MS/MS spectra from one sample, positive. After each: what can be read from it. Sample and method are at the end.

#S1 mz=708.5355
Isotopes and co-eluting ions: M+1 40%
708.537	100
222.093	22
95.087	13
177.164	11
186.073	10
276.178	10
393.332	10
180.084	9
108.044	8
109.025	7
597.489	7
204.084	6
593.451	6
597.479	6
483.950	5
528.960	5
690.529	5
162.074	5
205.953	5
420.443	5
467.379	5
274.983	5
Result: Tentative composition C41H74NO8+. This spectrum alone may not be enough to confirm it. Eluted at 9.8 min. Energy setting: 10.

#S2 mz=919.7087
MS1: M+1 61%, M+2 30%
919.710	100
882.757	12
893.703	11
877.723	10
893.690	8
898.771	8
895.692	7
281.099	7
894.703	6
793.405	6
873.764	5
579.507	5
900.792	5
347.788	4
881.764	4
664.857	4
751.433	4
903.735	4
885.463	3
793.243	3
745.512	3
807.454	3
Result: The ion is C57H100KO6+. Another ion of the same compound would help confirm this. Eluted at 9.8 min. Energy setting: 10.

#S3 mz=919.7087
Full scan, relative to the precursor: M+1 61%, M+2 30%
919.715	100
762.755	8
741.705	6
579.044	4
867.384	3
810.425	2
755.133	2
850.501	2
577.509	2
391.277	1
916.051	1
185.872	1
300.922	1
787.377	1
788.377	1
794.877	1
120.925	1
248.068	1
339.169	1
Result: The ion is C57H100KO6+. Another ion of the same compound would help confirm this. Eluted at 9.8 min. Energy setting: 10.

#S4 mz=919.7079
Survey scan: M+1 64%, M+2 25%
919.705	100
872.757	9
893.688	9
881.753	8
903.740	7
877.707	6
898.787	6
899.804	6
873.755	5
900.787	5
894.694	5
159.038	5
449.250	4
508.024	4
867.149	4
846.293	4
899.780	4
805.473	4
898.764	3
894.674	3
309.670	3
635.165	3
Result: The ion is C57H100KO6+. Another ion of the same compound would help confirm this. Eluted at 9.8 min. Energy setting: 10.

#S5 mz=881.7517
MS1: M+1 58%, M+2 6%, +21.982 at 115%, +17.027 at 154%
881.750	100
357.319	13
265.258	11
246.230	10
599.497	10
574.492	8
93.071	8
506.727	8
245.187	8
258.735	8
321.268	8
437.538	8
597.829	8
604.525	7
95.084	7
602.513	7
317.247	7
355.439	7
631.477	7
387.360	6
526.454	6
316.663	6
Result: Tentative composition C57H101O6+. A better scan would help confirm this. Eluted at 9.8 min. Energy setting: 10.

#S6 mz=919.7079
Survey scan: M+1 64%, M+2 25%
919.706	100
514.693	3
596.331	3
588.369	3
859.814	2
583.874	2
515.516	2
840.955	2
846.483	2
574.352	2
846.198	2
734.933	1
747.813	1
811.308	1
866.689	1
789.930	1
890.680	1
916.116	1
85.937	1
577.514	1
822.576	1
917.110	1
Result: The ion is C57H100KO6+. Another ion of the same compound would help confirm this. Eluted at 9.8 min. Energy setting: 10.

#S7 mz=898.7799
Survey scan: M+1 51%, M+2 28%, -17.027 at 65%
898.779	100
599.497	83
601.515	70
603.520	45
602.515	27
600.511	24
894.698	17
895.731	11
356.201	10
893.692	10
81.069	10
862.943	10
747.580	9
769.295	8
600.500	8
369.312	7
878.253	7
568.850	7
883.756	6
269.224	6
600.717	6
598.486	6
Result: The ion is C57H104NO6+. Class: Glycerolipids. (p = 0.99). Eluted at 9.8 min. Energy setting: 10.
Assigned peaks: 898.779: precursor | 603.520: C38H69NO4+• | 602.515: C38H68NO4+ | 601.515: C39H69O4+ | 600.511: C39H68O4+• | 369.312: C26H41O+ | 269.224: C20H29+ | 81.069: C6H9+

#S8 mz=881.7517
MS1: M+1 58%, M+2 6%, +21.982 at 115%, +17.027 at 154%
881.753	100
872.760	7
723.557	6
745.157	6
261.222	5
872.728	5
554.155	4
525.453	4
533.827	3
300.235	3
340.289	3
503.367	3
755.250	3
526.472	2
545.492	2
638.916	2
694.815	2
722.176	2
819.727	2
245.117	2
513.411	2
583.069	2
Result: Tentative composition C57H101O6+. A better scan would help confirm this. Eluted at 9.8 min. Energy setting: 10.

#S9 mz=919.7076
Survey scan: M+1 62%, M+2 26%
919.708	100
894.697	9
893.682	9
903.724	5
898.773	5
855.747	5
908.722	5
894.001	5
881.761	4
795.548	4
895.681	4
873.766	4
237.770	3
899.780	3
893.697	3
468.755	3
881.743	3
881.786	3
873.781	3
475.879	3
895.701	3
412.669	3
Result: The ion is C57H100KO6+. Another ion of the same compound would help confirm this. Eluted at 9.9 min. Energy setting: 10.

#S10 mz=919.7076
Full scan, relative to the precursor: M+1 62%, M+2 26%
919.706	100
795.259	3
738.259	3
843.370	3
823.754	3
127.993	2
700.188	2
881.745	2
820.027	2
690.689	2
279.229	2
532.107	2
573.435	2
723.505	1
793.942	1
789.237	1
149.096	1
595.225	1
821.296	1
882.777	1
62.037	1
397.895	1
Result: The ion is C57H100KO6+. Another ion of the same compound would help confirm this. Eluted at 9.9 min. Energy setting: 10.

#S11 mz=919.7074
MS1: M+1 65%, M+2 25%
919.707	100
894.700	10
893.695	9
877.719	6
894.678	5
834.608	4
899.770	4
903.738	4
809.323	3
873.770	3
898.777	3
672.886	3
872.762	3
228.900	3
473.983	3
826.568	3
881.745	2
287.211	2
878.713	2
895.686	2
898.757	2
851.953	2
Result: The ion is C57H100KO6+. Another ion of the same compound would help confirm this. Eluted at 9.9 min. Energy setting: 10.

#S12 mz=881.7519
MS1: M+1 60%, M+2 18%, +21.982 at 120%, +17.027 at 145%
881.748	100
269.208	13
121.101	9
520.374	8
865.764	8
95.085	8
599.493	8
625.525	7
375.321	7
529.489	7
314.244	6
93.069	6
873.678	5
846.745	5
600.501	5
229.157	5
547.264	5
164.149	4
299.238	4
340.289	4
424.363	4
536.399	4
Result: Not annotated. Eluted at 9.9 min. Energy setting: 10.

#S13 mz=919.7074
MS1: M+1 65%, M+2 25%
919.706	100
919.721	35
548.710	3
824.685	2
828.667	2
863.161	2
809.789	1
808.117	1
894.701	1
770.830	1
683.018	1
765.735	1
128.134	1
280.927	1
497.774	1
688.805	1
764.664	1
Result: The ion is C57H100KO6+. Another ion of the same compound would help confirm this. Eluted at 9.9 min. Energy setting: 10.

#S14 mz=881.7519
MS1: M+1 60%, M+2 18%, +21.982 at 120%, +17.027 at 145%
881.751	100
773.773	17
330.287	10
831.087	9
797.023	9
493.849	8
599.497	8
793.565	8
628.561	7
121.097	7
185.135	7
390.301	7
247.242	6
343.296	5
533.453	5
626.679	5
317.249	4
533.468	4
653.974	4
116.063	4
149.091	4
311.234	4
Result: Tentative composition C57H101O6+. A better scan would help confirm this. Eluted at 9.9 min. Energy setting: 10.

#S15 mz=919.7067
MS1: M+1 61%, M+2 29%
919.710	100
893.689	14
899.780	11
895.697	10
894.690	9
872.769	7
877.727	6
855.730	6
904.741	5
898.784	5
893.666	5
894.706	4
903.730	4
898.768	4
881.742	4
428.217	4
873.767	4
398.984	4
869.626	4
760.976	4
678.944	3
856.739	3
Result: The ion is C57H100KO6+. Another ion of the same compound would help confirm this. Eluted at 9.9 min. Energy setting: 10.

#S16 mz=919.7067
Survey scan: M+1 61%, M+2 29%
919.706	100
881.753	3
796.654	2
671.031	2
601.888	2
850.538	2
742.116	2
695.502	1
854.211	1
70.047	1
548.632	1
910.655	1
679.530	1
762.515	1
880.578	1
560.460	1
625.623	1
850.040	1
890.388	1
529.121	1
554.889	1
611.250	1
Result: The ion is C57H100KO6+. Another ion of the same compound would help confirm this. Eluted at 9.9 min. Energy setting: 10.

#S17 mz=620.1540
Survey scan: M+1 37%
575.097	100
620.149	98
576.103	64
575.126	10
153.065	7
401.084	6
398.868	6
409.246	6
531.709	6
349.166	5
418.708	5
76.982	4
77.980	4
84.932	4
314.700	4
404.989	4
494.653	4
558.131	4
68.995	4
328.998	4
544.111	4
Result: Mass differences fit C2H7N to 575.097. Eluted at 9.9 min. Energy setting: 10.

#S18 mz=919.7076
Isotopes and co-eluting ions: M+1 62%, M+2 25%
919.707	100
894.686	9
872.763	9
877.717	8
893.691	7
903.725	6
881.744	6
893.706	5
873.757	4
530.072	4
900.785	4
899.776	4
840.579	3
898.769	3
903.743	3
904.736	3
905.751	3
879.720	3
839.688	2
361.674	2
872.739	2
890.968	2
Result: The ion is C57H100KO6+. Another ion of the same compound would help confirm this. Eluted at 10.0 min. Energy setting: 10.

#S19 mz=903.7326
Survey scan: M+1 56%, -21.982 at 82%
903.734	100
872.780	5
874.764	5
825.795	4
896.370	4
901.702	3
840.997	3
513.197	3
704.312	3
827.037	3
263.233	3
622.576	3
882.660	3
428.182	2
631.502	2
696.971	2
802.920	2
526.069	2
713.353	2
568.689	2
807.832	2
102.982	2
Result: The ion is C57H100NaO6+. Another ion of the same compound would help confirm this. Eluted at 10.0 min. Energy setting: 10.

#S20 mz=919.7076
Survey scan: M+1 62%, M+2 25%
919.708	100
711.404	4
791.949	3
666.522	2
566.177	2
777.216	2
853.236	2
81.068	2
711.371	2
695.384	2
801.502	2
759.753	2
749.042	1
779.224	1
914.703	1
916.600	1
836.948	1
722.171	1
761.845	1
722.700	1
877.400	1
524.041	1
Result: The ion is C57H100KO6+. Another ion of the same compound would help confirm this. Eluted at 10.0 min. Energy setting: 10.

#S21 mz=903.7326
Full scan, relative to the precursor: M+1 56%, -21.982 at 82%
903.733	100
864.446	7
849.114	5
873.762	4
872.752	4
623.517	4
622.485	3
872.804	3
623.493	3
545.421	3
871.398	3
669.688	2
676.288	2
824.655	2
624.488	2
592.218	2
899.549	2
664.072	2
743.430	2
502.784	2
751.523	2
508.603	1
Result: The ion is C57H100NaO6+. Another ion of the same compound would help confirm this. Eluted at 10.0 min. Energy setting: 10.

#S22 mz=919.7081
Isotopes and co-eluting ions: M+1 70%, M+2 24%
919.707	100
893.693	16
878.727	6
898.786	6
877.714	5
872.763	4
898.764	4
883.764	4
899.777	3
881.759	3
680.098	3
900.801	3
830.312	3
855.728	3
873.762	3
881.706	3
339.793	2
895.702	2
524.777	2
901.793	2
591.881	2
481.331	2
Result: Tentative composition C57H100KO6+. Another ion of the same compound would help confirm this. Eluted at 10.0 min. Energy setting: 10.

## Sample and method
Instrument: Waters SYNAPT G2-S
